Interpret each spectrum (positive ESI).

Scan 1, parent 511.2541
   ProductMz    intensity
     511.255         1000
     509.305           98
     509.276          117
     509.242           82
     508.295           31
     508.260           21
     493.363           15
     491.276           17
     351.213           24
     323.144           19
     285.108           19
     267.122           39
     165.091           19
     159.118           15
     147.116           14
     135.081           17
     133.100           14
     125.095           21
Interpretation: Ion formula probably C24H40NaO10+. A better scan would help confirm this. RT 5.5 min.

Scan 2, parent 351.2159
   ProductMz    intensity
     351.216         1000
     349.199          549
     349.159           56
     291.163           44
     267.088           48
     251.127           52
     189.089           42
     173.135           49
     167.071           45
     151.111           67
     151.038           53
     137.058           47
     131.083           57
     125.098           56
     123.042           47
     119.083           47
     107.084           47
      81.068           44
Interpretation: Ion formula probably C20H31O5+. A better scan would help confirm this. RT 5.6 min.

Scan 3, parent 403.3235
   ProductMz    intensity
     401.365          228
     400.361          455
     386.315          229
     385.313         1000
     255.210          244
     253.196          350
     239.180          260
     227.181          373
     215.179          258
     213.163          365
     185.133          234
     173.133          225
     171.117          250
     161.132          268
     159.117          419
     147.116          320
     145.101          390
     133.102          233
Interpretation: Ion C26H43O3+, likely [M+H-2H2O]+ of C26H46O5; structure open. Estimated probability 0.89. RT 5.6 min.
Assigned peaks: 133.102: C10H13+; 145.101: C11H13+; 147.116: C11H15+; 159.117: C12H15+; 161.132: C12H17+; 171.117: C13H15+; 173.133: C13H17+; 185.133: C14H17+; 213.163: C16H21+ loss of C10H22O3; 215.179: C16H23+ loss of C10H20O3; 227.181: C17H23+ loss of C9H20O3; 255.210: C19H27+ loss of C7H16O3; 385.313: C26H41O2+ loss of H2O
Candidates for C26H46O5 [M+H-2H2O]+, with the chance of each: CC(CCC(O)CCO)C1CCC2C3C(O)CC4CC(O)CCC4(C)C3CC(O)C12C, p=15%; CC(CCCC(O)CO)C1CCC2C3C(O)CC4CC(O)CCC4(C)C3CC(O)C12C (in silico), p=13%; CC(O)C(O)CCC(C)C1CCC2C3C(O)CC4CC(O)CCC4(C)C3CC(O)C12C, p=9%; other, p=63%

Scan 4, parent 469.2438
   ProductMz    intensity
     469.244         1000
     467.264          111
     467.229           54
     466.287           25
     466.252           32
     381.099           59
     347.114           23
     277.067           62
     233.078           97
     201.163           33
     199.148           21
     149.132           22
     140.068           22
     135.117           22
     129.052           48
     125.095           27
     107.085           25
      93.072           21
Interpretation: Ion formula C22H38NaO9+; adduct and structure open. A better scan would help confirm this. Estimated probability 0.93. RT 5.7 min.
Assigned peaks: 107.085: C8H11+; 129.052: C4H10NaO3+; 135.117: C10H15+; 149.132: C11H17+; 199.148: C15H19+; 201.163: C15H21+; 469.244: precursor

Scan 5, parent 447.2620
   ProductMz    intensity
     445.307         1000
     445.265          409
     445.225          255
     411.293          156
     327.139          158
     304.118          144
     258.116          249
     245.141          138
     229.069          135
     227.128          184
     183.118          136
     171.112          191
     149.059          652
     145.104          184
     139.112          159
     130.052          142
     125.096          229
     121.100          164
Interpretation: Ion formula probably C22H39O9+. A better scan would help confirm this. RT 5.7 min.

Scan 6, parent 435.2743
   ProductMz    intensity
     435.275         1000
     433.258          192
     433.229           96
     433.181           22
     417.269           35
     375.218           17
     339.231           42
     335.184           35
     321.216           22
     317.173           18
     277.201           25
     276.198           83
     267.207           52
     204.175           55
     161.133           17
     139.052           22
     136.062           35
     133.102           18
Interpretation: Ion formula probably C23H40NaO6+. A better scan would help confirm this. RT 5.7 min.

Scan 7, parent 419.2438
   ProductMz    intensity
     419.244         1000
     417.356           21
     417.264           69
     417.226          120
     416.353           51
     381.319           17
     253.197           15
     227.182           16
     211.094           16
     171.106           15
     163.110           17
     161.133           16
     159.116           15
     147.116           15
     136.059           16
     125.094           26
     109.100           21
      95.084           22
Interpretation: Ion formula probably C24H35O6+. A better scan would help confirm this. RT 5.8 min.

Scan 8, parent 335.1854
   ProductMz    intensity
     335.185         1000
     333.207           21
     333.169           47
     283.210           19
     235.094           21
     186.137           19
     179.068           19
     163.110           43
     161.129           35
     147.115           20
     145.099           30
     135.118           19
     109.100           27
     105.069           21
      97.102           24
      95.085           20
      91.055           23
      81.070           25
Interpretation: Ion formula probably C17H28NaO5+. A better scan would help confirm this. Estimated probability 0.65. RT 5.8 min.
Assigned peaks: 81.070: C6H9+; 91.055: C7H7+; 97.102: C7H13+; 105.069: C8H9+; 135.118: C10H15+; 235.094: C11H16NaO4+ loss of C6H12O; 335.185: precursor

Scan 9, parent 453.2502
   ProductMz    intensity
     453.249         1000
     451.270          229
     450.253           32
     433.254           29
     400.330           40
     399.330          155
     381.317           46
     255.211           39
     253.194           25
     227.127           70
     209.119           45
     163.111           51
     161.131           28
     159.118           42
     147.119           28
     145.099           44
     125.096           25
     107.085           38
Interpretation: Ion formula probably C24H37O8+. Another ion of the same compound would help confirm this. RT 5.9 min.

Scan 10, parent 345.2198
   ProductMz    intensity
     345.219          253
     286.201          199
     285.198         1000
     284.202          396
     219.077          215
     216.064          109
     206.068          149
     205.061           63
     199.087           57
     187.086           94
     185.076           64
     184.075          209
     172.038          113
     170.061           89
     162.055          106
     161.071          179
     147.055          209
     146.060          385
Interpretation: Ion C20H29N2O3+, likely [M+H]+ of C20H28N2O3; structure open. Estimated probability 0.85. RT 5.9 min.
Assigned peaks: 146.060: C9H8NO+ loss of C11H21NO2; 147.055: C8H7N2O+ loss of C12H22O2; 161.071: C9H9N2O+ loss of C11H20O2; 162.055: C9H8NO2+ loss of C11H21NO; 170.061: C11H8NO+ loss of C9H21NO2; 172.038: C10H6NO2+ loss of C10H23NO; 184.075: C12H10NO+ loss of C8H19NO2; 187.086: C11H11N2O+ loss of C9H18O2; 199.087: C12H11N2O+ loss of C8H18O2; 205.061: C10H9N2O3+ loss of C10H20; 216.064: C12H10NO3+ loss of C8H19N; 219.077: C11H11N2O3+ loss of C9H18; 284.202: C19H26NO+ loss of CH3NO2; 285.198: C18H25N2O+ loss of C2H4O2; 345.219: precursor

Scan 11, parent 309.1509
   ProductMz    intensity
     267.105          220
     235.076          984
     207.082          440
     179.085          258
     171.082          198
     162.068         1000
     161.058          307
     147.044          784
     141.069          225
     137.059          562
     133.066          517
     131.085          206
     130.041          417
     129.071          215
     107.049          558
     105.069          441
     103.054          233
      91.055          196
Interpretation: Ion formula probably C20H21O3+. Estimated probability 0.81. RT 5.9 min.
Assigned peaks: 91.055: C7H7+; 103.054: C8H7+; 105.069: C8H9+; 107.049: C7H7O+; 129.071: C10H9+ loss of C10H12O3; 131.085: C10H11+ loss of C10H10O3; 133.066: C9H9O+ loss of C11H12O2; 137.059: C8H9O2+ loss of C12H12O; 141.069: C11H9+ loss of C9H12O3; 147.044: C9H7O2+ loss of C11H14O; 161.058: C10H9O2+ loss of C10H12O; 179.085: C14H11+ loss of C6H10O3; 235.076: C16H11O2+ loss of C4H10O

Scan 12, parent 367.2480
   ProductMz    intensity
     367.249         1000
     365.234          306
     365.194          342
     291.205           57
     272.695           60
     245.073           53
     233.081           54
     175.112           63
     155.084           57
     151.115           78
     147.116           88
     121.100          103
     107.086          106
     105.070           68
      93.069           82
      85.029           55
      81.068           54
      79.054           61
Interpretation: Ion formula probably C21H35O5+. A better scan would help confirm this. RT 5.9 min.

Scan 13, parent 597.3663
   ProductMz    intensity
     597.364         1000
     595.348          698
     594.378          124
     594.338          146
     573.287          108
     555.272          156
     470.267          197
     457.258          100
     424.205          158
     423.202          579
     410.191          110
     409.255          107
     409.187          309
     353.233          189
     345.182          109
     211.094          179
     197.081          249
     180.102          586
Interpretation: Ion formula probably C33H49N4O6+. A better scan would help confirm this. Estimated probability 0.89. RT 6.0 min.
Assigned peaks: 180.102: C10H14NO2+; 409.187: C22H25N4O4+ loss of C11H24O2; 423.202: C23H27N4O4+ loss of C10H22O2; 457.258: C27H37O6+ loss of C6H12N4; 597.364: precursor

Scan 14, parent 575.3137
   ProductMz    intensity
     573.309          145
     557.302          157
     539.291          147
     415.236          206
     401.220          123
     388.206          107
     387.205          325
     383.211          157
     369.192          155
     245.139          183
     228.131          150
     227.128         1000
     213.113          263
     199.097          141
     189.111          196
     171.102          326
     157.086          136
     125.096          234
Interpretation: Ion formula probably C28H47O12+. RT 6.0 min.
Assigned peaks: 125.096: C8H13O+; 157.086: C8H13O3+; 171.102: C9H15O3+; 189.111: C9H17O4+; 199.097: C10H15O4+; 213.113: C11H17O4+; 227.128: C12H19O4+; 245.139: C12H21O5+; 369.192: C19H29O7+; 401.220: C20H33O8+ loss of C8H14O4

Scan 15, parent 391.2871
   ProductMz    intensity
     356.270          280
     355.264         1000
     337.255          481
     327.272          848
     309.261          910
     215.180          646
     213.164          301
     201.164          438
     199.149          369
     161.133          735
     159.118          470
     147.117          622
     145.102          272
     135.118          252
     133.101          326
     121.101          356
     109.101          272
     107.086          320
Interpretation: Ion C24H39O4+, likely [M+H]+ of C24H38O4; structure open. Estimated probability 0.83. RT 6.0 min.
Assigned peaks: 107.086: C8H11+; 109.101: C8H13+; 121.101: C9H13+; 133.101: C10H13+; 135.118: C10H15+; 145.102: C11H13+; 147.117: C11H15+; 159.118: C12H15+; 161.133: C12H17+; 199.149: C15H19+ loss of C9H20O4; 201.164: C15H21+ loss of C9H18O4; 213.164: C16H21+ loss of C8H18O4; 215.180: C16H23+ loss of C8H16O4; 337.255: C24H33O+ loss of 3 H2O; 355.264: C24H35O2+ loss of 2 H2O
Candidates for C24H38O4 [M+H]+, with the chance of each: 3alpha,12beta-Dihydroxy-5beta-chol-9(11)-en-24-oic Acid, CC(CCC(=O)O)C1CCC2C3CCC4CC(O)CCC4(C)C3=CC(O)C12C, p=30%; 7beta-Hydroxy-12-oxo-5beta-cholan-24-oic Acid, CC(CCC(=O)O)C1CCC2C3C(O)CC4CCCCC4(C)C3CC(=O)C12C, p=8%; 3a,7k-chenodeoxy-cholic-acid, CC(CCC(=O)O)C1CCC2C3C(=O)CC4CC(O)CCC4(C)C3CCC12C, p=5%; CC(CC(O)C(=O)O)C1CCC2C3CCC4CCCCC4(C)C3CC(=O)C12C, p=4%; other, p=53%

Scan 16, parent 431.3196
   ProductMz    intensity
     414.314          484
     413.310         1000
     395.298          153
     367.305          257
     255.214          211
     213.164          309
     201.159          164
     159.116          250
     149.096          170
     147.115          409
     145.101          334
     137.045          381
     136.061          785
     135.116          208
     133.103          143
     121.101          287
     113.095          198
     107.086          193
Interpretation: Ion formula probably C27H43O4+. Estimated probability 0.54. RT 6.0 min.
Assigned peaks: 107.086: C8H11+; 113.095: C7H13O+; 121.101: C9H13+; 135.116: C10H15+; 145.101: C11H13+; 147.115: C11H15+; 149.096: C10H13O+; 159.116: C12H15+; 213.164: C16H21+

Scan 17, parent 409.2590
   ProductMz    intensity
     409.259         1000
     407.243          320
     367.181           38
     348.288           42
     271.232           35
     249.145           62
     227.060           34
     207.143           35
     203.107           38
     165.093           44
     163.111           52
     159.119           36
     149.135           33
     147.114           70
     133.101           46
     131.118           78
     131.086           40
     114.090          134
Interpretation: Ion formula probably C21H38NaO6+. A better scan would help confirm this. RT 6.1 min.

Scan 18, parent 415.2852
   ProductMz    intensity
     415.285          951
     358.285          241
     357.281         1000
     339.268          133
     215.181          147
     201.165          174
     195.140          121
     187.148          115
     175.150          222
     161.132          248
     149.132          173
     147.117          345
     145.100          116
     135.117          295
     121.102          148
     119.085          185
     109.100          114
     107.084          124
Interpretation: [M+Na]+ of C24H40O4; probably ChenoDeoxyCholic acid, CC(CCC(=O)O)C1CCC2C3C(O)CC4CC(O)CCC4(C)C3CCC12C or a near isomer. Class: Steroids and steroid derivatives. A better scan would help confirm this. Estimated probability 0.88. RT 6.1 min.
Assigned peaks: 109.100: C8H13+; 119.085: C9H11+; 121.102: C9H13+; 135.117: C10H15+; 145.100: C11H13+; 147.117: C11H15+; 149.132: C11H17+; 161.132: C12H17+; 187.148: C14H19+; 201.165: C15H21+; 215.181: C16H23+; 357.281: C24H37O2+ loss of H3NaO2
Candidates for C24H40O4 [M+Na]+, with the chance of each: Deoxycholic acid, CC(CCC(=O)O)C1CCC2C3CCC4CC(O)CCC4(C)C3CC(O)C12C, p=30%; ChenoDeoxyCholic acid, CC(CCC(=O)O)C1CCC2C3C(O)CC4CC(O)CCC4(C)C3CCC12C, p=6%; CC(CCC(=O)O)C1CCC2C3CCC4CC(O)CCC4(C)C3C(O)CC12C, p=4%; Hyodeoxycholic acid, CC(CCC(=O)O)C1CCC2C3CC(O)C4CC(O)CCC4(C)C3CCC12C, p=3%; other, p=57%

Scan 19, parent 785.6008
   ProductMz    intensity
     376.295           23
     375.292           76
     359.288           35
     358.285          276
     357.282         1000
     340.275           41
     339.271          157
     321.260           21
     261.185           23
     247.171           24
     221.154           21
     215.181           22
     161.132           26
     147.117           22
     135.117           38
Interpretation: Ion formula C48H81O8+; adduct and structure open. RT 6.2 min.

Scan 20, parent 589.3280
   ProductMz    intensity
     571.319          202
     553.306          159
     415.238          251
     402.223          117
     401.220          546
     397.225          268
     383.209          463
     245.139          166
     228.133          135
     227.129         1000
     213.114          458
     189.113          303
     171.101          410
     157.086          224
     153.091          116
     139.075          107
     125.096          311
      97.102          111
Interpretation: Ion formula probably C29H49O12+. RT 6.2 min.
Assigned peaks: 97.102: C7H13+; 125.096: C8H13O+; 139.075: C8H11O2+; 153.091: C9H13O2+; 157.086: C8H13O3+; 171.101: C9H15O3+; 189.113: C9H17O4+; 213.114: C11H17O4+; 227.129: C12H19O4+; 245.139: C12H21O5+; 383.209: C20H31O7+

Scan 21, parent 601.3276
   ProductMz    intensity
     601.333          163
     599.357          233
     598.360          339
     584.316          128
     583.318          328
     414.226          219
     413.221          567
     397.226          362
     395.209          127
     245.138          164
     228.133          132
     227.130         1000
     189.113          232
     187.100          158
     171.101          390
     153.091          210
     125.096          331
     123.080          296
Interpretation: Ion formula probably C30H49O12+. Estimated probability 0.58. RT 6.2 min.
Assigned peaks: 123.080: C8H11O+; 125.096: C8H13O+; 153.091: C9H13O2+; 171.101: C9H15O3+; 189.113: C9H17O4+; 227.130: C12H19O4+; 245.138: C12H21O5+; 395.209: C21H31O7+

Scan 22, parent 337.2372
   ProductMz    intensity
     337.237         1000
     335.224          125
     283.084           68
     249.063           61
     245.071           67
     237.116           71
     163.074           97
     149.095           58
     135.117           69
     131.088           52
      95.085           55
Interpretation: Ion formula probably C20H33O4+. RT 6.3 min.

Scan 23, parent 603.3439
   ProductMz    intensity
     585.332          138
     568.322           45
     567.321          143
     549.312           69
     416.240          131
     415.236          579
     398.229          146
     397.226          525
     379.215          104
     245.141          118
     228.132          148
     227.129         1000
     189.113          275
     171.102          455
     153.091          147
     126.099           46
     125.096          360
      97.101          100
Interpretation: Ion formula probably C30H51O12+. RT 6.4 min.
Assigned peaks: 97.101: C7H13+; 125.096: C8H13O+; 153.091: C9H13O2+; 171.102: C9H15O3+; 189.113: C9H17O4+; 227.129: C12H19O4+

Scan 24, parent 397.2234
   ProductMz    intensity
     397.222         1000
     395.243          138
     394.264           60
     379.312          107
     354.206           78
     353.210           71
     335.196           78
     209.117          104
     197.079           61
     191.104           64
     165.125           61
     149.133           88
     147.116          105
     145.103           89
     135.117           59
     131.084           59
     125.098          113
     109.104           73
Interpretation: Ion formula probably C21H33O7+. A better scan would help confirm this. RT 6.5 min.

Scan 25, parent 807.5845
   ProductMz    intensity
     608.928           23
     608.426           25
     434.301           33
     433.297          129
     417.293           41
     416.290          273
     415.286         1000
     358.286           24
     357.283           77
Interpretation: Ion formula probably C48H80NaO8+. A better scan would help confirm this. Estimated probability 0.64. RT 6.5 min.
Assigned peaks: 415.286: C26H39O4+; 433.297: C26H41O5+

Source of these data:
Sample origin: Homo sapiens
MS platform: maXis
Study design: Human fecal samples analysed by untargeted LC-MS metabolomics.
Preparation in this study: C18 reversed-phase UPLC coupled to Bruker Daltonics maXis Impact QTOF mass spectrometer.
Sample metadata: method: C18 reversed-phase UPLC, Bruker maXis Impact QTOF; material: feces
Study: ONR - Human- QTOF
